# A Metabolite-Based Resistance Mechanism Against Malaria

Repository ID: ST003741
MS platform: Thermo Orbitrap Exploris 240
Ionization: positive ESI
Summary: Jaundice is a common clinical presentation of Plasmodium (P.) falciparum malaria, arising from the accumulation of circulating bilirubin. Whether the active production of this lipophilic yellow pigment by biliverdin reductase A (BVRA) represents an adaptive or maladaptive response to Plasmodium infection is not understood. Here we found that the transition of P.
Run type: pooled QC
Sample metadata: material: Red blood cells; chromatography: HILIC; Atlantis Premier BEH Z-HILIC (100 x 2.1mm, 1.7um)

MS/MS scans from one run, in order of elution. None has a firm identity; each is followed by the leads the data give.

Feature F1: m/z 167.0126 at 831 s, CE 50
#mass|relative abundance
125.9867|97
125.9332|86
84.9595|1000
Likely inorganic or metal-containing ion. A better scan would help confirm this. Estimated probability 0.78.

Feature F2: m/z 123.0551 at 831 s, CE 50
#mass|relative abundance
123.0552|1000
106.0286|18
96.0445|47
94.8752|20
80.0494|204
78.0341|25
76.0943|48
[M+H]+ of C6H6N2O; best candidate, uncertain: Nicotinamide, NC(=O)c1cccnc1. Likely class: Pyridines and derivatives. Estimated probability 0.70.
Peak formulas, by exact mass: 78.0341 C5H4N+ (loss of CH3NO); 80.0494 C5H6N+ (loss of HNCO); 96.0445 C5H6NO+ (loss of HCN); 106.0286 C6H4NO+ (loss of NH3); 123.0552 precursor
Ranked candidates for C6H6N2O [M+H]+: Nicotinamide, NC(=O)c1cccnc1 0.70; not listed 0.30

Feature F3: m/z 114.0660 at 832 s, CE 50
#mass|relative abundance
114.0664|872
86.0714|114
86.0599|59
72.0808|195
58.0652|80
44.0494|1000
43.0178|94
[M+H]+ of C4H7N3O, probably Creatinine, CN1CC(=O)NC1=N. Estimated probability 0.87.
Peak formulas, by exact mass: 43.0178 C2H3O+ (loss of C2H5N3); 44.0494 C2H6N+ (loss of C2H2N2O); 58.0652 C3H8N+ (loss of CN2O); 86.0714 C3H8N3+ (loss of CO); 114.0664 precursor
Ranked candidates for C4H7N3O [M+H]+: Creatinine, CN1CC(=O)NC1=N 0.87; not listed 0.13

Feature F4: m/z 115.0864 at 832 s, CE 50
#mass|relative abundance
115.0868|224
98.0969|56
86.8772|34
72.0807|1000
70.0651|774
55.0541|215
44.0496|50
C5H11N2O+; most likely C5H10N2O as [M+H]+. No structure assigned. Estimated probability 0.90. The spectrum may be mixed.
Peak formulas, by exact mass: 44.0496 C2H6N+ (loss of C3H5NO); 55.0541 C4H7+ (loss of CH4N2O); 70.0651 C4H8N+ (loss of CH3NO); 72.0807 C4H10N+ (loss of HNCO); 115.0868 precursor

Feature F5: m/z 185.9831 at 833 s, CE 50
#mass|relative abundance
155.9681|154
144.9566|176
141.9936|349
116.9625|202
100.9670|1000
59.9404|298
Likely inorganic or metal-containing ion. Estimated probability 0.80.

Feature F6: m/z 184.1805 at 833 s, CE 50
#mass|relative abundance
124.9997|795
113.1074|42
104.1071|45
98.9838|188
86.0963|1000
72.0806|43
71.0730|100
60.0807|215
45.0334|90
Ion formula probably C10H22N3+. Estimated probability 0.84. The spectrum may be mixed.
Peak formulas, by exact mass: 60.0807 C3H10N+; 72.0806 C4H10N+; 86.0963 C5H12N+ (loss of C5H10N2); 113.1074 C6H13N2+ (loss of C4H9N)

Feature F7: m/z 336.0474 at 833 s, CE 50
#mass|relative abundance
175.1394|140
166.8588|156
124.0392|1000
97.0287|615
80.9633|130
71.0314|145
[M+H]+ of C11H14NO9P, probably nicotinate mononucleotide, O=C([O-])c1ccc[n+](C2OC(COP(=O)(O)O)C(O)C2O)c1. Estimated probability 0.82.
Peak formulas, by exact mass: 97.0287 C5H5O2+; 124.0392 C6H6NO2+ from *[n+]1cccc(C(=O)[O-])c1
Ranked candidates for C11H14NO9P [M+H]+: nicotinate mononucleotide, O=C([O-])c1ccc[n+](C2OC(COP(=O)(O)O)C(O)C2O)c1 0.82; not listed 0.18

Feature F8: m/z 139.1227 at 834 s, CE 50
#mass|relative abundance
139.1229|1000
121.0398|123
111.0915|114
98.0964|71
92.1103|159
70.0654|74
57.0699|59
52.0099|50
Ion formula C8H15N2+; adduct and structure open.

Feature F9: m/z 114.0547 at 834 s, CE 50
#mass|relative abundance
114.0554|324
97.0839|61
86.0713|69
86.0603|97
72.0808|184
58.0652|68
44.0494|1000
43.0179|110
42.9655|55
Ion formula C5H8NO2+; adduct and structure open. Estimated probability 1.00. The spectrum may be mixed.
Peak formulas, by exact mass: 43.0179 C2H3O+ (loss of C3H5NO); 44.0494 C2H6N+ (loss of C3H2O2); 58.0652 C3H8N+ (loss of C2O2); 86.0603 C4H8NO+ (loss of CO); 114.0554 precursor
Ranked candidates: N-acetylalanine, CC(=O)NC(C)C(=O)O as [M+H-H2O]+ 0.27; 1-methylpyrrole-2,4-diol, Cn1cc(O)cc1O as [M+H]+ 0.04; not listed 0.69

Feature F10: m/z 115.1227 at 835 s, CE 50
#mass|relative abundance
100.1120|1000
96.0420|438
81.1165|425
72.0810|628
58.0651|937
Ion formula C6H15N2+; adduct and structure open.

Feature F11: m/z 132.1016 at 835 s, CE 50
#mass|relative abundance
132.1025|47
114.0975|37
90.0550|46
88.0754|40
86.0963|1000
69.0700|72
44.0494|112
Likely Leucine, CC(C)CC(N)C(=O)O or a close isomer (C6H13NO2, [M+H]+). Likely class: Carboxylic acids and derivatives. Estimated probability 0.81.
Peak formulas, by exact mass: 44.0494 C2H6N+ (loss of C4H8O2); 69.0700 C5H9+ (loss of CH5NO2); 86.0963 C5H12N+ (loss of CH2O2); 90.0550 C3H8NO2+ (loss of C3H6); 132.1025 precursor
Ranked candidates for C6H13NO2 [M+H]+: Leucine, CC(C)CC(N)C(=O)O 0.81; not listed 0.19

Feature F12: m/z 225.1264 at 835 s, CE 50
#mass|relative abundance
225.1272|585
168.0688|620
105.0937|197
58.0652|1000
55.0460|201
C8H21N2O3S+; most likely C8H20N2O3S as [M+H]+. No structure assigned. Estimated probability 0.73.
Peak formulas, by exact mass: 58.0652 C3H8N+; 168.0688 C5H14NO3S+ (loss of C3H7N); 225.1272 precursor

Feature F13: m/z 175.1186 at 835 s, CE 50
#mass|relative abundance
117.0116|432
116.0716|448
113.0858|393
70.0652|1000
[M+H]+ of C6H14N4O2; best candidate, uncertain: Arginine, NC(N)=NCCCC(N)C(=O)O.

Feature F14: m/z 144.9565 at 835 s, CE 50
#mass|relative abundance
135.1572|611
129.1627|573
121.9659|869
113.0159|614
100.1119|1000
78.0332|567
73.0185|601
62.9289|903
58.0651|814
Likely inorganic or metal-containing ion. Estimated probability 0.80.

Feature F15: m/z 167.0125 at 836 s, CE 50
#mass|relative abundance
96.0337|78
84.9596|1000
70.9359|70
Likely inorganic or metal-containing ion. A better scan would help confirm this. Estimated probability 0.78.
